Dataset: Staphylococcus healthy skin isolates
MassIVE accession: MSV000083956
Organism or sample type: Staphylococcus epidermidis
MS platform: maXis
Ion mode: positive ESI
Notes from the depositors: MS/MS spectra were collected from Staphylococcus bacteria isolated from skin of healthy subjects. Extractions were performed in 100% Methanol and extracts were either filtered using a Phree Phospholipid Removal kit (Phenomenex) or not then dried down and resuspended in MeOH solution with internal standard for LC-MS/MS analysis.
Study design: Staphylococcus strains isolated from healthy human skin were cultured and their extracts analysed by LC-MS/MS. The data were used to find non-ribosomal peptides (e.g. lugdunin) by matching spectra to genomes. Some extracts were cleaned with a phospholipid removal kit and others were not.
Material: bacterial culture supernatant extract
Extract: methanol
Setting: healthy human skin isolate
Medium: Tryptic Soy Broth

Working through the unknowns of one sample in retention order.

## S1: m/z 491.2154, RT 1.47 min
strong (>30%): 229.154 [C11H21N2O3+]
medium (5-30%): 182.045 [C8H8NO4+] 230.158 246.046 261.090 261.143 263.067 263.140 489.261 491.214 [C20H35N4O8S+ (precursor)]
Annotation?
Ion C20H35N4O8S+, likely [M+H]+ of C20H34N4O8S; structure open. A better scan would help confirm this.

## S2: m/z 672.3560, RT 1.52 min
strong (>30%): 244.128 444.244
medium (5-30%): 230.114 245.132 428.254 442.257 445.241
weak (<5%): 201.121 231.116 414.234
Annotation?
Ion C29H50N7O11+, likely [M+H]+ of C29H49N7O11; structure open.

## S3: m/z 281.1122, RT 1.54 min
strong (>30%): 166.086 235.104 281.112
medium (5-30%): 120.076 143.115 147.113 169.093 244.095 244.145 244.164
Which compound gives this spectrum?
Ion formula C13H17N2O5+; adduct and structure open. A better scan would help confirm this.

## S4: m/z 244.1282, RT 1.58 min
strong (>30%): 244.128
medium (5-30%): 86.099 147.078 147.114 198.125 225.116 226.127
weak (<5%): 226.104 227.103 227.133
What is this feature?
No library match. No confident formula. Precursor loses NH3 to 227.103.

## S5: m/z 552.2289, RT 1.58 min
strong (>30%): 203.102 [C8H15N2O4+]
medium (5-30%): 136.076 [C8H10NO+] 204.103 244.129 [C10H18N3O4+] 552.229 [C24H34N5O10+ (precursor)]
weak (<5%): 187.073 350.133 351.140 366.160 [C12H24N5O8+] 414.222
Which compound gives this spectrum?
Tentatively CC(NC(=O)C(N)CC(=O)O)C(=O)NC(Cc1ccc(O)cc1)C(=O)N1CCCC1C(=O)NC(CO)C(=O)O or a related isomer (C24H33N5O10, [M+H]+). Class: Polypeptides.
Ranked candidates for C24H33N5O10 [M+H]+: CC(NC(=O)C(N)CC(=O)O)C(=O)NC(Cc1ccc(O)cc1)C(=O)N1CCCC1C(=O)NC(CO)C(=O)O (0.52) | not listed (0.48)

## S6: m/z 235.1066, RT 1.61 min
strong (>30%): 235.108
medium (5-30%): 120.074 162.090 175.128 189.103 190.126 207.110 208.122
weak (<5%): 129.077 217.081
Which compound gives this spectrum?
Ion formula probably C12H15N2O3+.

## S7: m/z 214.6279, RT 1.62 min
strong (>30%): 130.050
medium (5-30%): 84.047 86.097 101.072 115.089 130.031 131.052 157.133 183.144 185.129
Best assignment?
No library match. No confident formula.

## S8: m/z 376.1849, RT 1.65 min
strong (>30%): 233.126 [C13H17N2O2+] 261.122 [C14H17N2O3+] 270.182 376.184 [C19H26N3O5+ (precursor)]
medium (5-30%): 116.071 [C5H10NO2+] 171.113 [C8H15N2O2+] 205.117 [C8H17N2O4+] 234.130 262.128 279.132 [C14H19N2O4+ (C5H7NO lost)]
Best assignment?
Ion C19H26N3O5+, likely [M+H]+ of C19H25N3O5; structure open. A better scan would help confirm this.
Ranked candidates for C19H25N3O5 [M+H]+: Pro-Tyr-Pro, O=C(NC(Cc1ccc(O)cc1)C(=O)N1CCCC1C(=O)O)C1CCCN1 (0.12) | not listed (0.88)

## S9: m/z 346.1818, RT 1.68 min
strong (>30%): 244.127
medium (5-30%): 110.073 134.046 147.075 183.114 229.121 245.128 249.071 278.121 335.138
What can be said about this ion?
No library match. No confident formula. Precursor loses C5H8 to 278.121.

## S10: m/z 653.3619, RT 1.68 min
strong (>30%): 244.128 414.230 653.352
medium (5-30%): 187.103 286.175 376.180 402.237 415.234 545.289 [C23H41N6O9+] 651.334
What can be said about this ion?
Ion C29H49N8O9+, likely [M+H]+ of C29H48N8O9; structure open. A better scan would help confirm this.

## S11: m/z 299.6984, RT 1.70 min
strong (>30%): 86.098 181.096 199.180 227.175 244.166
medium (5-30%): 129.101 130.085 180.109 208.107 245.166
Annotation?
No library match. No confident formula. Low-mass fragments fit 86.098 C5H12N+. Commonly read as 86.098 (leucine or isoleucine immonium), though other structures fit.

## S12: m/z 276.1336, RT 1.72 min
strong (>30%): 231.111 [C13H15N2O2+ (CH3NO lost)] 259.107 [C14H15N2O3+ (NH3 lost)]
medium (5-30%): 120.081 [C8H10N+] 231.080 260.112 276.134 [C14H18N3O3+ (precursor)]
weak (<5%): 116.069 121.084 232.122 245.087
Best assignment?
Tentatively Cyclo(S-Phe-S-Gln), NC(=O)CCC1NC(=O)C(Cc2ccccc2)NC1=O or a related isomer (C14H17N3O3, [M+H]+). Class: Carboxylic acids and derivatives.
Ranked candidates for C14H17N3O3 [M+H]+: Cyclo(S-Phe-S-Gln), NC(=O)CCC1NC(=O)C(Cc2ccccc2)NC1=O (0.62) | not listed (0.38)

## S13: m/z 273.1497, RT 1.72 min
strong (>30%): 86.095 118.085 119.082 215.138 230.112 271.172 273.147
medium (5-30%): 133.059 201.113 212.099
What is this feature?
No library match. No confident formula. Low-mass fragments fit 118.085 C5H12NO2+, 86.095 C5H12N+. Commonly read as 86.095 (leucine or isoleucine immonium), though other structures fit.

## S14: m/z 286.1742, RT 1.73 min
strong (>30%): 116.070 [C5H10NO2+] 183.148 [C10H19N2O+] 286.175 [C13H24N3O4+ (precursor)]
medium (5-30%): 86.095 [C5H12N+] 127.084 129.096 155.083 [C7H11N2O2+] 189.124 [C8H17N2O3+ (C5H7NO lost)] 240.169 [C12H22N3O2+ (CH2O2 lost)] 244.128 [C10H18N3O4+ (C3H6 lost)]
Annotation?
Ion C13H24N3O4+, likely [M+H]+ of C13H23N3O4; structure open. A better scan would help confirm this.
Ranked candidates for C13H23N3O4 [M+H]+: CC(C)CC(N)C(=O)NCC(=O)N1CCCC1C(=O)O (0.17) | Ile-Gly-Pro, CCC(C)C(N)C(=O)NCC(=O)N1CCCC1C(=O)O (0.09) | Gly-Leu-Pro, CC(C)CC(NC(=O)CN)C(=O)N1CCCC1C(=O)O (0.06) | Gly-Ile-Pro, CCC(C)C(NC(=O)CN)C(=O)N1CCCC1C(=O)O (0.04) | not listed (0.64)

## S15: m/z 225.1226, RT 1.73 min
strong (>30%): 197.130 [C10H17N2O2+ (CO lost)] 225.122 [C11H17N2O3+ (precursor)]
medium (5-30%): 119.072 131.058 141.071 172.963 175.109 [C7H15N2O3+ (C4H2 lost)] 178.087 [C10H12NO2+ (CH5NO lost)] 179.093 198.113 [C10H16NO3+ (HCN lost)]
What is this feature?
Ion formula probably C11H17N2O3+.
Ranked candidates for C11H18N2O4 [M+H-H2O]+: PyroglutamylIsoleucine, CCC(C)C(NC(=O)C1CCC(=O)N1)C(=O)O (0.14) | not listed (0.86)

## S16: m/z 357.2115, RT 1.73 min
strong (>30%): 116.072 [C5H10NO2+] 133.060 [C4H9N2O3+] 173.090 [C7H13N2O3+] 187.108 [C8H15N2O3+] 197.126 215.139 [C10H19N2O3+] 242.153 243.134 [C11H19N2O4+] 245.084 357.215 [C16H29N4O5+ (precursor)]
What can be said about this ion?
Ion formula probably C16H29N4O5+. This spectrum alone may not be enough to confirm it.
Ranked candidates for C16H28N4O5 [M+H]+: CC(C)CC(N)C(=O)NCC(=O)N1CCCC1C(=O)NC(C)C(=O)O (in silico) (0.06) | CCC(C)C(N)C(=O)NCC(=O)N1CCCC1C(=O)NC(C)C(=O)O (in silico) (0.05) | not listed (0.89)

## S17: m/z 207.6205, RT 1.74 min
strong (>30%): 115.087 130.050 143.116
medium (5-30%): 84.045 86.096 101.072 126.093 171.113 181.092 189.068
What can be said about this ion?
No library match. No confident formula.

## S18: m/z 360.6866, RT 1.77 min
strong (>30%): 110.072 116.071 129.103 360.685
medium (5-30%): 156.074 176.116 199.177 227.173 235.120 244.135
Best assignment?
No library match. No confident formula. Low-mass fragments fit 116.071 C5H10NO2+.

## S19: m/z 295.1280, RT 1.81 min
strong (>30%): 120.079 [C8H10N+ phenylalanine immonium] 166.084 [C9H12NO2+] 295.129 [C14H19N2O5+ (precursor)]
medium (5-30%): 110.072 116.069 [C5H10NO2+] 166.047 167.085 186.090 [C12H12NO+] 232.097 [C13H14NO3+ (CH5NO2 lost)] 278.103 [C14H16NO5+ (NH3 lost)]
Best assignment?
[M+H]+ of C14H18N2O5, probably Glutamylphenylalanine, NC(CCC(=O)NC(Cc1ccccc1)C(=O)O)C(=O)O. Class: Carboxylic acids and derivatives.
Ranked candidates for C14H18N2O5 [M+H]+: Glutamylphenylalanine, NC(CCC(=O)NC(Cc1ccccc1)C(=O)O)C(=O)O (0.79) | not listed (0.21)

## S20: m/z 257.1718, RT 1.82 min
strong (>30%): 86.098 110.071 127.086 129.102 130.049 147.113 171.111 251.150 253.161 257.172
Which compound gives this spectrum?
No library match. No confident formula. Low-mass fragments fit 86.098 C5H12N+. Commonly read as 86.098 (leucine or isoleucine immonium), though other structures fit.

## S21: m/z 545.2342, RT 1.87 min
strong (>30%): 545.233 [C25H33N6O8+ (precursor)]
medium (5-30%): 147.075 [C5H11N2O3+] 215.138 [C10H19N2O3+] 244.129 [C10H18N3O4+] 256.140 268.137 331.159 373.173 399.217 543.272
What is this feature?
Ion formula probably C25H33N6O8+. This spectrum alone may not be enough to confirm it.

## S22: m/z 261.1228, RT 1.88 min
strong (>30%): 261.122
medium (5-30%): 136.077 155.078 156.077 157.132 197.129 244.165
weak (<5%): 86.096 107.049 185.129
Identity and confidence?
Ion formula C14H17N2O3+; adduct and structure open. A better scan would help confirm this.

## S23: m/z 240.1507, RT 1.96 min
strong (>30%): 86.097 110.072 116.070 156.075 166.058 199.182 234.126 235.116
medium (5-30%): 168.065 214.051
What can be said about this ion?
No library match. No confident formula. Low-mass fragments fit 86.097 C5H12N+. Commonly read as 86.097 (leucine or isoleucine immonium), though other structures fit.

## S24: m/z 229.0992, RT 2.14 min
strong (>30%): 181.097 [C9H13N2O2+ (CH4S lost)] 229.099 [C10H17N2O2S+ (precursor)]
medium (5-30%): 125.070 [C6H9N2O+] 182.099
weak (<5%): 116.072 153.066 153.100 183.102 211.093
Identity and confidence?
Tentatively cyclo(methionylpropyl), CSCCC1NC(=O)C2CCCN2C1=O or a related isomer (C10H16N2O2S, [M+H]+).
Ranked candidates for C10H16N2O2S [M+H]+: cyclo(methionylpropyl), CSCCC1NC(=O)C2CCCN2C1=O (0.59) | not listed (0.41)

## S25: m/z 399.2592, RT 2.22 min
strong (>30%): 399.260 [C19H35N4O5+ (precursor)]
medium (5-30%): 169.131 183.147 [C10H19N2O+] 187.108 [C8H15N2O3+] 197.128 [C10H17N2O2+] 203.138 [C9H19N2O3+] 211.142 213.121 215.138 [C10H19N2O3+] 300.192 [C14H26N3O4+ (C5H9NO lost)]
What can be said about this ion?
Ion C19H35N4O5+, likely [M+H]+ of C19H34N4O5; structure open. Class: Polypeptides. A better scan would help confirm this.
Ranked candidates for C19H34N4O5 [M+H]+: CCC(C)C(NC(=O)C1CCCN1C(=O)C(N)C(C)C)C(=O)NC(C)C(=O)O (in silico) (0.05) | CC(C)CC(NC(=O)C1CCCN1C(=O)C(N)C(C)C)C(=O)NC(C)C(=O)O (in silico) (0.05) | not listed (0.90)

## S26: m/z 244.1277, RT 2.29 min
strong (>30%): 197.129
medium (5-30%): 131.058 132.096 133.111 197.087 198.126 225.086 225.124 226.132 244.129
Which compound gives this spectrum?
Ion formula probably C10H18N3O4+. A better scan would help confirm this.

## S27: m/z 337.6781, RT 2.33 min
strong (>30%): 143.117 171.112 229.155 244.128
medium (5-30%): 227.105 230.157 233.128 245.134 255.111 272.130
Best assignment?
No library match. No confident formula.

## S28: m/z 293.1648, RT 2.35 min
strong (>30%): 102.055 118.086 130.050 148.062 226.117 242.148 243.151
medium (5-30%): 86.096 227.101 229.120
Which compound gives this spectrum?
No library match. No confident formula. Low-mass fragments fit 118.086 C5H12NO2+, 102.055 C4H8NO2+, 86.096 C5H12N+. Commonly read as 86.096 (leucine or isoleucine immonium), though other structures fit.

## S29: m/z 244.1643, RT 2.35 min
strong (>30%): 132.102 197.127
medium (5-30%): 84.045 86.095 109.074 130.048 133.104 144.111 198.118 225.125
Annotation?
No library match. Tentative formulas, best first: C11H22N3O3+ (score 0.11, explains 50%). Low-mass fragments fit 86.095 C5H12N+, 84.045 C4H6NO+.

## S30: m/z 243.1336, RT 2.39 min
strong (>30%): 197.127 [C10H17N2O2+ (CH2O2 lost)] 243.134 [C11H19N2O4+ (precursor)]
medium (5-30%): 86.096 [C5H12N+] 132.104 [C6H14NO2+] 225.122 [C11H17N2O3+ (H2O lost)]
weak (<5%): 84.043 [C4H6NO+] 132.082 [C9H10N+] 141.067 [C6H9N2O2+] 198.095 198.123
Identity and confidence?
Tentatively Pyroglutamylleucine, CC(C)CC(NC(=O)C1CCC(=O)N1)C(=O)O or a related isomer (C11H18N2O4, [M+H]+). Class: Carboxylic acids and derivatives.
Ranked candidates for C11H18N2O4 [M+H]+: Pyroglutamylleucine, CC(C)CC(NC(=O)C1CCC(=O)N1)C(=O)O (0.43) | PyroglutamylIsoleucine, CCC(C)C(NC(=O)C1CCC(=O)N1)C(=O)O (0.09) | not listed (0.48)

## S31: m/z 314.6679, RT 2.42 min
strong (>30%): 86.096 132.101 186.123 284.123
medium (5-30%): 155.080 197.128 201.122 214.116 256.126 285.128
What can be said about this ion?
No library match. No confident formula. Low-mass fragments fit 86.096 C5H12N+. Commonly read as 86.096 (leucine or isoleucine immonium), though other structures fit.

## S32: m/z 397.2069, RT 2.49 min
strong (>30%): 229.153 [C11H21N2O3+] 266.112 [C12H16N3O4+] 351.202 [C17H27N4O4+ (CH2O2 lost)] 397.207
medium (5-30%): 183.147 [C10H19N2O+] 185.127 [C9H17N2O2+] 215.137 [C10H19N2O3+] 284.193 352.207 379.194 [C18H27N4O5+ (H2O lost)]
What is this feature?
Ion C18H29N4O6+, likely [M+H]+ of C18H28N4O6; structure open.
Ranked candidates for C18H28N4O6 [M+H]+: CCC(C)C(NC(=O)C1CCCN1C(=O)CNC(=O)C1CCC(=O)N1)C(=O)O (in silico) (0.06) | CC(C)CC(NC(=O)C1CCCN1C(=O)CNC(=O)C1CCC(=O)N1)C(=O)O (in silico) (0.04) | not listed (0.90)

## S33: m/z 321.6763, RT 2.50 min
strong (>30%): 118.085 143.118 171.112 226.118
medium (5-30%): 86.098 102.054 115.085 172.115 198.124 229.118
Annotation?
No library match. No confident formula. Low-mass fragments fit 118.085 C5H12NO2+, 115.085 C5H11N2O+, 102.054 C4H8NO2+, 86.098 C5H12N+.

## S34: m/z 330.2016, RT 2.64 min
strong (>30%): 128.108 [C7H14NO+] 213.123 [C10H17N2O3+] 217.117 [C9H17N2O4+] 330.200 [C15H28N3O5+ (precursor)]
medium (5-30%): 116.070 [C5H10NO2+] 175.108 [C7H15N2O3+] 185.125 195.113 [C10H15N2O2+] 225.097 328.223
What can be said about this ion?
Ion formula probably C15H28N3O5+.
